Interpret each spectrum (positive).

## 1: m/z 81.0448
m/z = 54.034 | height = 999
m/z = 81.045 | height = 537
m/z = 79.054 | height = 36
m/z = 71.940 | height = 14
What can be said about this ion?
Likely formula C4H4N2 ([M+H]+, ion C4H5N2+). Confidence 0.77.
Ranked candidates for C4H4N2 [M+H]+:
- Pyrimidine, c1cncnc1 0.35
- Pyrazine, c1cnccn1 0.21
- Pyridazine, c1ccnnc1 0.07
- something else 0.37
Annotated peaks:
- 54.034 C3H4N+ (loss of HCN)
- 81.045 precursor

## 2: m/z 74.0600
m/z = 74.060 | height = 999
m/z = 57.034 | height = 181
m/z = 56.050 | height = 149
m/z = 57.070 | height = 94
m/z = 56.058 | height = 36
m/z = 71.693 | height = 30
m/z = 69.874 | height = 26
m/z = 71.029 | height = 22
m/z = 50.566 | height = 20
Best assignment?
Likely formula C3H7NO ([M+H]+, ion C3H8NO+). Confidence 0.88.
Ranked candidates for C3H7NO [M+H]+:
- Aminoacetone, CC(=O)CN 0.51
- something else 0.49
Annotated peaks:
- 56.050 C3H6N+ (loss of H2O)
- 57.034 C3H5O+ (loss of NH3)
- 74.060 precursor

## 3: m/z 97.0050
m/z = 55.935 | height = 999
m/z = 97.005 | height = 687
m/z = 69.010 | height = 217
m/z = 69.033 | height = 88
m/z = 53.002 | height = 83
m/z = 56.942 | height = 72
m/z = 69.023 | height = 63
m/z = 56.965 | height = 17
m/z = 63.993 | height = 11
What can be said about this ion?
Likely inorganic or metal-containing ion. Confidence 0.80.

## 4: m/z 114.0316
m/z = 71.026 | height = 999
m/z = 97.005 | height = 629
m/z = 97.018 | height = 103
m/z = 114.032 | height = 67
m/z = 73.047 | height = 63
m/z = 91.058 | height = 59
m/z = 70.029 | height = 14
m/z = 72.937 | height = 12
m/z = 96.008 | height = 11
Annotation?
Precursor loses NH3 to 97.005, HNCO to 71.026.

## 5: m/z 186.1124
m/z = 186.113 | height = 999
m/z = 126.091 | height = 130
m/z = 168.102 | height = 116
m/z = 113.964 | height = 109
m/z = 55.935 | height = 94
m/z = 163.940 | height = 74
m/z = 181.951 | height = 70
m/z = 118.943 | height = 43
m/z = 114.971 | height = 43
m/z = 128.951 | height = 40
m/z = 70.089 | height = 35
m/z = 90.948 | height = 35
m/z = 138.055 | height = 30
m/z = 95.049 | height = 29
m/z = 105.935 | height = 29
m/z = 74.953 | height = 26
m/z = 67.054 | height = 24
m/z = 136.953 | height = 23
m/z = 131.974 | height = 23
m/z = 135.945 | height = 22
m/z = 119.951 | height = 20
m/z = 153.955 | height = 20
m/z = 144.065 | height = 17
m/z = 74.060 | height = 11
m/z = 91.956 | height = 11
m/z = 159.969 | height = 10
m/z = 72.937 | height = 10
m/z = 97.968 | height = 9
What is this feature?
Ion formula C9H16NO3+; adduct and structure open.

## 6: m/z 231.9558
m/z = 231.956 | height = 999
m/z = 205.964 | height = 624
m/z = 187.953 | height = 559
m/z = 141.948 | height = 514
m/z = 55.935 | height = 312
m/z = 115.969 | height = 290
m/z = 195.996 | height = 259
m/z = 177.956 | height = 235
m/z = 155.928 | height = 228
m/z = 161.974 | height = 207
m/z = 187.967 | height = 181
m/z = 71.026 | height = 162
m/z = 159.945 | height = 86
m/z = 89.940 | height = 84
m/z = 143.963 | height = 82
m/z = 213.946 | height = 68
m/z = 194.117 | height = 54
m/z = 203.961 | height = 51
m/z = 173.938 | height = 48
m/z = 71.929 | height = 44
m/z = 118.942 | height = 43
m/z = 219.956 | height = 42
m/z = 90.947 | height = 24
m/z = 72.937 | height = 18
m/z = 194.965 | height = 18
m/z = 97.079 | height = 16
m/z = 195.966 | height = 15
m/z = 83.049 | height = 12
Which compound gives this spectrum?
Likely inorganic or metal-containing ion. Confidence 0.80.

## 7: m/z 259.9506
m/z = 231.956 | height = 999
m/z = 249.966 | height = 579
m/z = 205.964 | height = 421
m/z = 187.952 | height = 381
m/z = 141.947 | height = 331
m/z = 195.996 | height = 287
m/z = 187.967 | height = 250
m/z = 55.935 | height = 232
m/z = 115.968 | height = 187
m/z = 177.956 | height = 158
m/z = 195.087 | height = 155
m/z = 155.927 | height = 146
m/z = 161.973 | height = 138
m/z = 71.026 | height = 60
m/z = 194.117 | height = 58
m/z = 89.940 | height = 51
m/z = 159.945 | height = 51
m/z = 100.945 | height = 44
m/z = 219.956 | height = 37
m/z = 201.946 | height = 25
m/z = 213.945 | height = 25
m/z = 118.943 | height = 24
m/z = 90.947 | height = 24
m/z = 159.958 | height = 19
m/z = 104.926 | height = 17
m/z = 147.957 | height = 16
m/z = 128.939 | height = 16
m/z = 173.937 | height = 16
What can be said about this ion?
Likely inorganic or metal-containing ion. Confidence 0.80.

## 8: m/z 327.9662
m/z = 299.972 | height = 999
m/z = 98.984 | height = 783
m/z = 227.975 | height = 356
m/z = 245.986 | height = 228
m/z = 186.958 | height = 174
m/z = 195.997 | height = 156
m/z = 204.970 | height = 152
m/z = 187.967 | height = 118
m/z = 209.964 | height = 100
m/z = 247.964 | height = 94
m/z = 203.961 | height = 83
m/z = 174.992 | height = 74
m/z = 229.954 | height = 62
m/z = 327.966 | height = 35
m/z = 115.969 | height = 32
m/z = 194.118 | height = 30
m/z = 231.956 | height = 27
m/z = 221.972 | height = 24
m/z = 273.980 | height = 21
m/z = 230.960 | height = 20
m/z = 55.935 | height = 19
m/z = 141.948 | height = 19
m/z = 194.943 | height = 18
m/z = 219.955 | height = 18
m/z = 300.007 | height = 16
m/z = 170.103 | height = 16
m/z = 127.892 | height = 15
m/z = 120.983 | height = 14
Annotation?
Likely inorganic or metal-containing ion. Confidence 0.80.

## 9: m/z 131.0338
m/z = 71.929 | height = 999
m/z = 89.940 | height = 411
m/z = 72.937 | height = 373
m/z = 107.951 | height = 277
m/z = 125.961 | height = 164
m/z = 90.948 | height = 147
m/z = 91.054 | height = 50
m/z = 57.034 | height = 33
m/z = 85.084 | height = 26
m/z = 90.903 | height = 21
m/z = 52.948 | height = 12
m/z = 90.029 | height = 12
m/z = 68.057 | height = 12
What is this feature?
Ion formula probably C5H7O4+. Much of the strong signal is not assigned to this ion.

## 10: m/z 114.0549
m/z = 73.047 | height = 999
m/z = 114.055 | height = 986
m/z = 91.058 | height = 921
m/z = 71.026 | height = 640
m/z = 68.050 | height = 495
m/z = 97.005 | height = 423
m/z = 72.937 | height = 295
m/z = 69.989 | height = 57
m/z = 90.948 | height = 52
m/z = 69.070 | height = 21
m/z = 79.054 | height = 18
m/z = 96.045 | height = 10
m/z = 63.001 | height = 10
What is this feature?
Likely formula C5H7NO2 ([M+H]+, ion C5H8NO2+). Much of the strong signal is not assigned to this ion.

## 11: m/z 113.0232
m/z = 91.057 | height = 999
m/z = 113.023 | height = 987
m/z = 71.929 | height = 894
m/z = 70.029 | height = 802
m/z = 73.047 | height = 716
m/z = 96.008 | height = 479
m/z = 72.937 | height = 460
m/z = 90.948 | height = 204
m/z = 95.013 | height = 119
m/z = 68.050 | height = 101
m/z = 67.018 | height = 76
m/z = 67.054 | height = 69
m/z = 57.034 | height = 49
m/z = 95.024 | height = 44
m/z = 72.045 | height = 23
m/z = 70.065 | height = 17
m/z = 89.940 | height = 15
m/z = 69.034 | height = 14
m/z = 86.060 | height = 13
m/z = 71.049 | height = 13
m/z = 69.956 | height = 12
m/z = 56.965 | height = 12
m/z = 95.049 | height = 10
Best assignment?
Ion formula probably C5H5O3+. The call may need more than this one scan. Much of the strong signal is not assigned to this ion.

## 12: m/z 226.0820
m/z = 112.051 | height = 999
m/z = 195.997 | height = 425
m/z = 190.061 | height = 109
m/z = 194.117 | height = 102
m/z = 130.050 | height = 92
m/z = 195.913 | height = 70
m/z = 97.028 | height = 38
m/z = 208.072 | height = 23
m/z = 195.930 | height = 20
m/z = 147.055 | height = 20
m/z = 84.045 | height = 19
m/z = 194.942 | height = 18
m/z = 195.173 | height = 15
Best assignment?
Tentatively Ancitabine, N=c1ccn2c(n1)OC1C(O)C(CO)OC12 (C9H11N3O4, [M+H]+). Confidence 0.57.
Ranked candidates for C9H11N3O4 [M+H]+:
- Ancitabine, N=c1ccn2c(n1)OC1C(O)C(CO)OC12 0.57
- 3'-deoxy-3',4'-didehydro-cytidine, Nc1ccn(C2OC(CO)=CC2O)c(=O)n1 0.08
- N=c1ccn2c(n1)OCC1C(O)C(O)OC12 0.08
- N=c1ccn2c(n1)OC1C(CO)C(O)OC12 0.07
- something else 0.20
Annotated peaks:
- 112.051 C4H6N3O+
- 130.050 C5H8NO3+ (loss of C4H4N2O)
- 190.061 C9H8N3O2+ (loss of 2 H2O)

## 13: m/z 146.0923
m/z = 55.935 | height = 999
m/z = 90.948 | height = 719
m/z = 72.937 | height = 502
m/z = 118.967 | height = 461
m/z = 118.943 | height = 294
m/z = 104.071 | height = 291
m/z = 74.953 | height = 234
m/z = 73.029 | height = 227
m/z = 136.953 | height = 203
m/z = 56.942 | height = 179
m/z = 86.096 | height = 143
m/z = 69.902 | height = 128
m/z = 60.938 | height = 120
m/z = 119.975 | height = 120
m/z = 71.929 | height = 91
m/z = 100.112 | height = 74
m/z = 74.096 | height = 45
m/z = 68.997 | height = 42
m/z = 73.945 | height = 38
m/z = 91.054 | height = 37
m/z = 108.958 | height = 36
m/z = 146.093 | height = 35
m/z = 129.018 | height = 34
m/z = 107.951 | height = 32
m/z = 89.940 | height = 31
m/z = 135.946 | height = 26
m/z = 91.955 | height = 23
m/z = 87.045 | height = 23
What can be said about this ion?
Likely formula C5H11N3O2 ([M+H]+, ion C5H12N3O2+). Much of the strong signal is not assigned to this ion.

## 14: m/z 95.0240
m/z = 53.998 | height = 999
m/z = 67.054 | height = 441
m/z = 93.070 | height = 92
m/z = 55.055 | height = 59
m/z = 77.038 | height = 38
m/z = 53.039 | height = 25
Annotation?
No confident match or formula.

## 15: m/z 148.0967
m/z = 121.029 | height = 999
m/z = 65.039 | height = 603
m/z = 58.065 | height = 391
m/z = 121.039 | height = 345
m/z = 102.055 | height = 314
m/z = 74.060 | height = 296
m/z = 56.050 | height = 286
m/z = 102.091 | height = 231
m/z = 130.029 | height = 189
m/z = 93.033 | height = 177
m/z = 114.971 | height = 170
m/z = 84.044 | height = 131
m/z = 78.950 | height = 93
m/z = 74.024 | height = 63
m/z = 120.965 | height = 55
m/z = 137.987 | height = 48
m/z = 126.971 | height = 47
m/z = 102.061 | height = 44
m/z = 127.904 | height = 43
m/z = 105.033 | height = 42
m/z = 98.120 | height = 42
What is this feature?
Ion formula C6H14NO3+; adduct and structure open. Confidence 1.00.
Annotated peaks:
- 56.050 C3H6N+ (loss of C3H8O3)
- 58.065 C3H8N+ (loss of C3H6O3)
- 65.039 C5H5+ (loss of CH9NO3)
- 74.024 C2H4NO2+ (loss of C4H10O)
- 74.060 C3H8NO+ (loss of C3H6O2)
- 84.044 C4H6NO+ (loss of C2H8O2)
- 102.055 C4H8NO2+ (loss of C2H6O)
- 102.091 C5H12NO+ (loss of CH2O2)

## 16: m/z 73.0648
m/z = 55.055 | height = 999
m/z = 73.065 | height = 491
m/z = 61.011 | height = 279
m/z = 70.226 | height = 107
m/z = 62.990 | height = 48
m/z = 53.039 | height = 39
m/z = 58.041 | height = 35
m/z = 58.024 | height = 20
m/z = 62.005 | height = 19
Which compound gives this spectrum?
Likely formula C4H8O ([M+H]+, ion C4H9O+). Confidence 0.92.
Ranked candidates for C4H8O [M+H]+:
- Butanone, CCC(C)=O 0.47
- 2-methylpropanal, CC(C)C=O 0.11
- something else 0.42
Annotated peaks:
- 55.055 C4H7+ (loss of H2O)
- 73.065 precursor

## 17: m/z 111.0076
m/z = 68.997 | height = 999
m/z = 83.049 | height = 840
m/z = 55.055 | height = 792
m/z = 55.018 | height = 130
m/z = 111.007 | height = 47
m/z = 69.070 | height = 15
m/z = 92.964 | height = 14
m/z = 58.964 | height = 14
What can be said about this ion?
Precursor loses C2H2O to 68.997. Fragments with one fitting formula: 55.018 C3H3O+.

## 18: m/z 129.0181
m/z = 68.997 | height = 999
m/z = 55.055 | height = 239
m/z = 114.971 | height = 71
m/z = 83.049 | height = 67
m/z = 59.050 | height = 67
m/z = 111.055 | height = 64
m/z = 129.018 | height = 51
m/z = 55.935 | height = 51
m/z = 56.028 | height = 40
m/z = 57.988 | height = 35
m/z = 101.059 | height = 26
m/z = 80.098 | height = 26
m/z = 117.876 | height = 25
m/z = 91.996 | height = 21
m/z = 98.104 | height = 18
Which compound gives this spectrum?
Likely formula C5H4O4 ([M+H]+, ion C5H5O4+). Confidence 0.73.
Annotated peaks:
- 68.997 C3HO2+ (loss of C2H4O2)
- 129.018 precursor

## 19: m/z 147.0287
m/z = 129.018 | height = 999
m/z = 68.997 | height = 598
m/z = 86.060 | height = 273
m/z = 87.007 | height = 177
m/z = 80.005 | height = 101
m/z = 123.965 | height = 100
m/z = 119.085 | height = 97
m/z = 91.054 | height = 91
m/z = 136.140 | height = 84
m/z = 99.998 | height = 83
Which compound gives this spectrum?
Tentatively Acetonedicarboxylic acid, O=C(O)CC(=O)CC(=O)O (C5H6O5, [M+H]+). The call may need more than this one scan. Confidence 0.53.
Ranked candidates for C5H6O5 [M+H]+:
- Acetonedicarboxylic acid, O=C(O)CC(=O)CC(=O)O 0.53
- something else 0.47
Annotated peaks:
- 68.997 C3HO2+ (loss of C2H6O3)
- 87.007 C3H3O3+ (loss of C2H4O2)
- 129.018 C5H5O4+ (loss of H2O)
